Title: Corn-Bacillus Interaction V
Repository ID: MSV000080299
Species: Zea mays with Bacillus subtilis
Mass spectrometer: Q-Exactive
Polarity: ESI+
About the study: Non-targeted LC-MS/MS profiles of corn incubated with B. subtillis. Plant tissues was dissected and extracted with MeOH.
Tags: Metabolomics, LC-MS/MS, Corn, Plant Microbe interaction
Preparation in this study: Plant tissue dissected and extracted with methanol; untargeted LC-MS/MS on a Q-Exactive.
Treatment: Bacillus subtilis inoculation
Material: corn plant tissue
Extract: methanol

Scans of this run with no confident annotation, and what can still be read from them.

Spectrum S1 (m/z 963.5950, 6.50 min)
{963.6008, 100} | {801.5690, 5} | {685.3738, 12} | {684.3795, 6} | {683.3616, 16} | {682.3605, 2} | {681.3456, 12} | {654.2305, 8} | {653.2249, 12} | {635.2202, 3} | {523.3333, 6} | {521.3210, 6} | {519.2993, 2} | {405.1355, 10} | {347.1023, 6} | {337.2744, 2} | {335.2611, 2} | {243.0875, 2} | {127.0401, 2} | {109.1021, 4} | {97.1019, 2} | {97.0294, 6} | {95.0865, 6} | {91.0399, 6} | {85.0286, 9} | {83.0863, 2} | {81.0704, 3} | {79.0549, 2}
Low-mass fragments fit 127.0401 C6H7O3+, 109.1021 C8H13+, 97.1019 C7H13+, 97.0294 C5H5O2+, 95.0865 C7H11+, 91.0399 C3H7O3+, 85.0286 C4H5O2+, 83.0863 C6H11+, 81.0704 C6H9+, 79.0549 C6H7+.

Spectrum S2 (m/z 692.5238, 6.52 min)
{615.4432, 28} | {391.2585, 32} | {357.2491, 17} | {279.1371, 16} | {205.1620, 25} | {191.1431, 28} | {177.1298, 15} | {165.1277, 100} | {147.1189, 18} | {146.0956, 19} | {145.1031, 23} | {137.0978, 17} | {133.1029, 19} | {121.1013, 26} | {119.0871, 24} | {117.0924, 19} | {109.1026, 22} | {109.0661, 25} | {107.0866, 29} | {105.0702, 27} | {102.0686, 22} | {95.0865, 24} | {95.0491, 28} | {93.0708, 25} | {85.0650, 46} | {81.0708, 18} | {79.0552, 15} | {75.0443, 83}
Low-mass fragments fit 107.0866 C8H11+, 105.0702 C8H9+, 95.0865 C7H11+, 93.0708 C7H9+, 81.0708 C6H9+, 79.0552 C6H7+, 75.0443 C3H7O2+.

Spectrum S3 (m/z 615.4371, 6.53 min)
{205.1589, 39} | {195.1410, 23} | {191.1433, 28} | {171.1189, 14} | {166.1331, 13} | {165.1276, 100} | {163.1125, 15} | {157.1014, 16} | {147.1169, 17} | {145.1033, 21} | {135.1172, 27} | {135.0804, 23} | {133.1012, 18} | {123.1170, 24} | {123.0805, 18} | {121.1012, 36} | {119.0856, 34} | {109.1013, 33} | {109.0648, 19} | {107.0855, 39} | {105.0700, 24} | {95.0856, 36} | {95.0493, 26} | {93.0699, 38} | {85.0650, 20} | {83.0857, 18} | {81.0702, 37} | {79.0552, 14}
Low-mass fragments fit 163.1125 C11H15O+, 157.1014 C12H13+, 147.1169 C11H15+, 135.1172 C10H15+, 133.1012 C10H13+, 123.1170 C9H15+, 119.0856 C9H11+, 109.1013 C8H13+, 107.0855 C8H11+, 105.0700 C8H9+, 95.0856 C7H11+, 93.0699 C7H9+, 83.0857 C6H11+, 81.0702 C6H9+, 79.0552 C6H7+. Tentative formulas, best first: C36H59N2O6+ (score 0.34, explains 92%).

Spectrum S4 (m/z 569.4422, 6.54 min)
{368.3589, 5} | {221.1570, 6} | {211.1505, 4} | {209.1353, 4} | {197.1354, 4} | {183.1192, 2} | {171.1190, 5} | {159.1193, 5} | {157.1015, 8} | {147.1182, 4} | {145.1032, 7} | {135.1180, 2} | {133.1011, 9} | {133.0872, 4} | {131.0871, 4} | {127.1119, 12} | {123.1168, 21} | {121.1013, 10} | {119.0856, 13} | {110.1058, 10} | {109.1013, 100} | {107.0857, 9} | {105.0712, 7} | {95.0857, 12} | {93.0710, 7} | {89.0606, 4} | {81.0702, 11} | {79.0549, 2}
Low-mass fragments fit 157.1015 C12H13+, 133.1011 C10H13+, 123.1168 C9H15+, 119.0856 C9H11+, 109.1013 C8H13+, 107.0857 C8H11+, 95.0857 C7H11+, 81.0702 C6H9+.

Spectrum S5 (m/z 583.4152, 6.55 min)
{299.3052, 35} | {283.2828, 56} | {282.2836, 100} | {281.2948, 47} | {205.1592, 39} [C14H21O+] | {171.1194, 26} | {165.1277, 44} [C11H17O+] | {159.1187, 24} | {157.1014, 34} [C12H13+] | {147.1187, 28} | {145.1032, 36} | {135.1187, 26} | {135.0824, 20} | {133.1015, 44} [C10H13+] | {131.0870, 19} | {123.1170, 50} [C9H15+] | {123.0821, 19} | {121.1011, 60} | {119.0857, 55} [C9H11+] | {109.1012, 65} [C8H13+] | {109.0659, 26} | {107.0855, 52} [C8H11+] | {105.0702, 47} [C8H9+] | {95.0857, 62} [C7H11+] | {95.0493, 37} [C6H7O+] | {93.0699, 49} [C7H9+] | {91.0551, 21} [C7H7+] | {81.0702, 64} [C6H9+]
Likely formula C40H54O3 ([M+H]+, ion C40H55O3+). Class: Prenol lipids. A better scan would help confirm this. (p = 0.74)

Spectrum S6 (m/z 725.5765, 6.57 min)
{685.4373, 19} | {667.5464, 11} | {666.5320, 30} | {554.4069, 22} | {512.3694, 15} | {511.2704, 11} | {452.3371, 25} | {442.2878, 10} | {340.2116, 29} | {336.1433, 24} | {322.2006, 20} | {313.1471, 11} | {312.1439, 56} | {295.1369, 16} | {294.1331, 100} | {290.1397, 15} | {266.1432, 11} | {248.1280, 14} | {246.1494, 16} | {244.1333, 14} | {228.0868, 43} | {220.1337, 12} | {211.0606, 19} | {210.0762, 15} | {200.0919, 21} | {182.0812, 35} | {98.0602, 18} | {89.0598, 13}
Low-mass fragments fit 89.0598 C4H9O2+.

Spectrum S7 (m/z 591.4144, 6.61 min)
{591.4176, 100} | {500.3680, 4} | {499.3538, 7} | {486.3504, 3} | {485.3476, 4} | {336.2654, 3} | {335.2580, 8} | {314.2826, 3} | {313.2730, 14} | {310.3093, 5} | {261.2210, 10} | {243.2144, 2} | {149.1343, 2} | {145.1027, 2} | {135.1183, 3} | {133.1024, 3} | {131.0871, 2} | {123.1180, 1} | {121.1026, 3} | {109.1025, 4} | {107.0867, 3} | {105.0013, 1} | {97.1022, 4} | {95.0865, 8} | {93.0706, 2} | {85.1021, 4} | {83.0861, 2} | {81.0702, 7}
Best ion formula, uncertain: C40H56NaO2+. Another ion of the same compound would help confirm this.

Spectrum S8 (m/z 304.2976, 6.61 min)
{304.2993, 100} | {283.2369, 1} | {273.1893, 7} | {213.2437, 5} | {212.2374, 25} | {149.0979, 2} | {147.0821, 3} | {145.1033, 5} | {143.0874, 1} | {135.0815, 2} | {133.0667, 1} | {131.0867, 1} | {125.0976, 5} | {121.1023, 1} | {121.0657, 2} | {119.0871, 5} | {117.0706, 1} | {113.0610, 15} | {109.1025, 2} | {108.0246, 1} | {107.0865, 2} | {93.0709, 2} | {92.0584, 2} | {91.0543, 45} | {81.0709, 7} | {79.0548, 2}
Low-mass fragments fit 91.0543 C7H7+, 81.0709 C6H9+. Commonly read as 91.0543 (benzyl or tropylium), though other structures fit.

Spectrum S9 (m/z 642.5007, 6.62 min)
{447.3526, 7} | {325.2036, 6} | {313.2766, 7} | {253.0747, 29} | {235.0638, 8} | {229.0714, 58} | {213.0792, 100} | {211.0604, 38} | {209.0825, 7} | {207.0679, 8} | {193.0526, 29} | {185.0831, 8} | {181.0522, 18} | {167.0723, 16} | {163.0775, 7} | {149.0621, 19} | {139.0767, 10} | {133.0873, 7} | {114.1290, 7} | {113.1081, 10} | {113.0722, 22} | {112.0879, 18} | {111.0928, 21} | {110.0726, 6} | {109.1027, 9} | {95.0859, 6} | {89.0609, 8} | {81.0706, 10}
Low-mass fragments fit 113.1081 C6H13N2+, 95.0859 C7H11+, 81.0706 C6H9+.

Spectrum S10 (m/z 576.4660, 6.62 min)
{532.4104, 4} | {531.4077, 9} [C30H59O5S+ (loss of C2H7N)] | {447.3466, 2} | {346.2130, 3} | {345.2095, 11} | {291.1983, 5} [C15H31O3S+] | {273.1879, 5} [C15H29O2S+] | {123.0110, 8} [C3H7O3S+] | {111.1168, 9} [C8H15+] | {106.9963, 4} | {106.0043, 3} | {105.0005, 100} [C3H5O2S+] | {97.1012, 11} [C7H13+] | {85.1013, 14} [C6H13+] | {83.0857, 4} [C6H11+] | {77.0058, 4} [C2H5OS+]
Likely formula C32H62O5S ([M+NH4]+, ion C32H66NO5S+). Class: Carboxylic acids and derivatives. (p = 0.81).
Possible structures for C32H62O5S [M+NH4]+ (probability): CCCCCCCCCCCCCCOC(=O)CCS(=O)CCC(=O)OCCCCCCCCCCCC (in silico), p=0.19; other, p=0.81

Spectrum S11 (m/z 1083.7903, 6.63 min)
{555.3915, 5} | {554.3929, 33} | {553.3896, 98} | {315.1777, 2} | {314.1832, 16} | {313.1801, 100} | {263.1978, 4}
Best ion formula, uncertain: C60H116NaO10S2+. Another ion of the same compound would help confirm this. Much of the strong signal is not assigned to this ion.

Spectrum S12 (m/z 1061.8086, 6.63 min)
{532.4111, 3} | {531.4077, 10} | {447.3466, 3} | {345.2096, 10} [C18H33O4S+] | {291.1985, 5} [C15H31O3S+] | {273.1880, 6} [C15H29O2S+] | {123.0111, 7} [C3H7O3S+] | {111.1169, 8} [C8H15+] | {106.0044, 3} | {105.0005, 100} [C3H5O2S+] | {97.1013, 10} [C7H13+] | {85.1013, 13} [C6H13+] | {83.0857, 4} [C6H11+] | {77.0058, 5} [C2H5OS+]
Best ion formula, uncertain: C60H117O10S2+. (p = 0.58).
Possible structures for C30H58O5S [2M+H]+ (probability): Didodecyl 3,3'-sulphinylbispropionate, CCCCCCCCCCCCOC(=O)CC[S+]([O-])CCC(=O)OCCCCCCCCCCCC, p=0.30; other, p=0.70

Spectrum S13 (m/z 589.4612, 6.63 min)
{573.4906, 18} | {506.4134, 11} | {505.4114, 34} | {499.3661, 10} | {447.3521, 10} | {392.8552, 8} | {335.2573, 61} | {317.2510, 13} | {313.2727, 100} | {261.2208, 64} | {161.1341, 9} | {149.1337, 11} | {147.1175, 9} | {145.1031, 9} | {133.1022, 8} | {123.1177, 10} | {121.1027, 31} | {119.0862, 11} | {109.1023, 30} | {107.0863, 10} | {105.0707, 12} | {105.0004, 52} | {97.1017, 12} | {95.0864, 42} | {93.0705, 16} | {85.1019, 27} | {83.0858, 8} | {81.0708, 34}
Low-mass fragments fit 147.1175 C11H15+, 133.1022 C10H13+, 123.1177 C9H15+, 119.0862 C9H11+, 107.0863 C8H11+, 105.0707 C8H9+, 97.1017 C7H13+, 95.0864 C7H11+, 93.0705 C7H9+, 85.1019 C6H13+, 83.0858 C6H11+, 81.0708 C6H9+.

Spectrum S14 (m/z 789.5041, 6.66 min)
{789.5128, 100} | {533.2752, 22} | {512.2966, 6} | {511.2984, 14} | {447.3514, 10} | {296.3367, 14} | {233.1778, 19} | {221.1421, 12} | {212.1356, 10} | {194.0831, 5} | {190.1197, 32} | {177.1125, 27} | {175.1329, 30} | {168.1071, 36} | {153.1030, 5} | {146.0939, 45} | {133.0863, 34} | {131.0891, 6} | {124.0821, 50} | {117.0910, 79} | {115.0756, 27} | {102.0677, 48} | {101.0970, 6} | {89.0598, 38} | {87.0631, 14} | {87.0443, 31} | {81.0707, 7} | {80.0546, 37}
Low-mass fragments fit 153.1030 C8H13N2O+, 133.0863 C6H13O3+, 101.0970 C6H13O+, 89.0598 C4H9O2+, 87.0443 C4H7O2+, 81.0707 C6H9+. Commonly read as 133.0863 (polyethylene glycol unit), 89.0598 (polyethylene glycol unit), though other structures fit.

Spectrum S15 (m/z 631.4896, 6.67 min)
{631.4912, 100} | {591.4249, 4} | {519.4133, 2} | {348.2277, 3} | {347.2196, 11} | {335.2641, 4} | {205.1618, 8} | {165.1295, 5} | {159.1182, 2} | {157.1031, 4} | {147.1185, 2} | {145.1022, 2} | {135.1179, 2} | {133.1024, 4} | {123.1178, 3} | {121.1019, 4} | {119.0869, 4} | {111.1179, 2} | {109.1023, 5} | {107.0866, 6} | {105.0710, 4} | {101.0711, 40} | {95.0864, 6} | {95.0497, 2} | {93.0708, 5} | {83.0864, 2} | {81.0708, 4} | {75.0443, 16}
Best ion formula, uncertain: C37H68NaO6+. A better scan would help confirm this.
